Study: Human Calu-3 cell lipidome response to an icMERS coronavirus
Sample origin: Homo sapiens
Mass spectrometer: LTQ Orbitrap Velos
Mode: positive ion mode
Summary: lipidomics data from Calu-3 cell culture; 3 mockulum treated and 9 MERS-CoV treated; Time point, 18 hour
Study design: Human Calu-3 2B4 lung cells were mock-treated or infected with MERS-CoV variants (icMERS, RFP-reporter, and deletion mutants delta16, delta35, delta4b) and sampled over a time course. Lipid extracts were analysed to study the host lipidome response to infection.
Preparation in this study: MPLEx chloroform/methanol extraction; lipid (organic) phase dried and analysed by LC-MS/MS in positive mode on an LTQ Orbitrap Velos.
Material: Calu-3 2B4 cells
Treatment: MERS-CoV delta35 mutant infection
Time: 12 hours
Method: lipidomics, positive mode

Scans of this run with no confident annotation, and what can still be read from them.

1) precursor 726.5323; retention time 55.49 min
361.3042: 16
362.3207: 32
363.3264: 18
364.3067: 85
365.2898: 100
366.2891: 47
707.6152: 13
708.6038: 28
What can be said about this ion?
Best ion formula, uncertain: C41H75NO7P+. What was isolated is the M+2 isotope of that ion.

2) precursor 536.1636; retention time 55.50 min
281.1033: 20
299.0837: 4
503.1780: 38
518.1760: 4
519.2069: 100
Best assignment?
Reads as siloxane background ion. This scan alone may not settle the call.

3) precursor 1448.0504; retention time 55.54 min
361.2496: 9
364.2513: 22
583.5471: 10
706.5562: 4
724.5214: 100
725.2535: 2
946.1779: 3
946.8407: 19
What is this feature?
Best ion formula, uncertain: C82H149N2O14P2+. Another ion of the same compound would help confirm this. Some main peaks are unassigned, so the spectrum may be mixed.

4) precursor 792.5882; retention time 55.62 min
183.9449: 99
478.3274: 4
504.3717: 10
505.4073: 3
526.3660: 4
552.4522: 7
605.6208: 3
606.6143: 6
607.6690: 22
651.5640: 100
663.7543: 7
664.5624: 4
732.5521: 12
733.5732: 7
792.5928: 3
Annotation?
Best ion formula, uncertain: C46H83NO7P+. Some main peaks are unassigned, so the spectrum may be mixed.

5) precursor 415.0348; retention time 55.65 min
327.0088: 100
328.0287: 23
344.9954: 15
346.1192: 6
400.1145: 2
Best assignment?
Reads as inorganic or metal-containing ion. This scan alone may not settle the call.

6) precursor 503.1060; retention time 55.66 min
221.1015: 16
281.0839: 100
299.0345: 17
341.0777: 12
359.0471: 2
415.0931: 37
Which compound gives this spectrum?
Reads as siloxane background ion. This scan alone may not settle the call.

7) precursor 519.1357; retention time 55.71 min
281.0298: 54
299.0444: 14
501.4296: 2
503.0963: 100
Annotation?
Reads as siloxane background ion. This scan alone may not settle the call.

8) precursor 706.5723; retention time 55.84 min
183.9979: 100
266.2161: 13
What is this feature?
Best ion formula, uncertain: C39H81NO7P+. This scan alone may not settle the call. Some main peaks are unassigned, so the spectrum may be mixed.

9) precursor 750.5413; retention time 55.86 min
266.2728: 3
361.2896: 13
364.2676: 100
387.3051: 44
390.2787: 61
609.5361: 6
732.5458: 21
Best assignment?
Composition C43H77NO7P+; not identified further. This scan alone may not settle the call.

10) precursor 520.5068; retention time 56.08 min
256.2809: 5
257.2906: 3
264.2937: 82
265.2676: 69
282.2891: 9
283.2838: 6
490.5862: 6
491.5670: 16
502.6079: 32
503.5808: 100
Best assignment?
Composition C34H66NO2+; not identified further. This scan alone may not settle the call. Some main peaks are unassigned, so the spectrum may be mixed.

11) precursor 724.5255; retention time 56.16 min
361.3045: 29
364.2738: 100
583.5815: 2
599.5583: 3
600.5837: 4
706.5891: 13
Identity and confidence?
Best ion formula, uncertain: C41H75NO7P+. This scan alone may not settle the call.

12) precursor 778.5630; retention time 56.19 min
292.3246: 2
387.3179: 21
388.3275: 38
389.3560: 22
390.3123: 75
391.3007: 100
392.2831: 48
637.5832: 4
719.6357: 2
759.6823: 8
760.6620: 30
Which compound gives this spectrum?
Best ion formula, uncertain: C45H79NO7P+. What was isolated is the M+2 isotope of that ion.

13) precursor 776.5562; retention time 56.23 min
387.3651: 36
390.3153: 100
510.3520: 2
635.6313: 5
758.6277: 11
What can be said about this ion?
A weak lead: PE 40:5, C45H80NO8P, [M+H-H2O]+. This scan alone may not settle the call.
Peak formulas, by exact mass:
m/z 390.3153 C28H40N+

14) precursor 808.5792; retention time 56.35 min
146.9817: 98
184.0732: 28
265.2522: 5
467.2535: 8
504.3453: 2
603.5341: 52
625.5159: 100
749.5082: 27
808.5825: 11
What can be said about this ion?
Best ion formula, uncertain: C44H84NNaO8P+. Class: Glycerophospholipids.
Peak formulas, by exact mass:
m/z 146.9817 C2H5NaO4P+
m/z 265.2522 C18H33O+
m/z 467.2535 C23H41NaO6P+
m/z 603.5341 C39H71O4+
m/z 749.5082 C41H75NaO8P+ (loss of C3H9N)
m/z 808.5825 C44H84NNaO8P+ precursor

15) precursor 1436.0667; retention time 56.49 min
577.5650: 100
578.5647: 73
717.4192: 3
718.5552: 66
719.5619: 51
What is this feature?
Best ion formula, uncertain: C78H153N2O16P2+. Another ion of the same compound would help confirm this. Some main peaks are unassigned, so the spectrum may be mixed.

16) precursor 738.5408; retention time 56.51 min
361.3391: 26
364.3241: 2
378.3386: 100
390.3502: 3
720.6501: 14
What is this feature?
Composition C42H77NO7P+; not identified further. This scan alone may not settle the call.
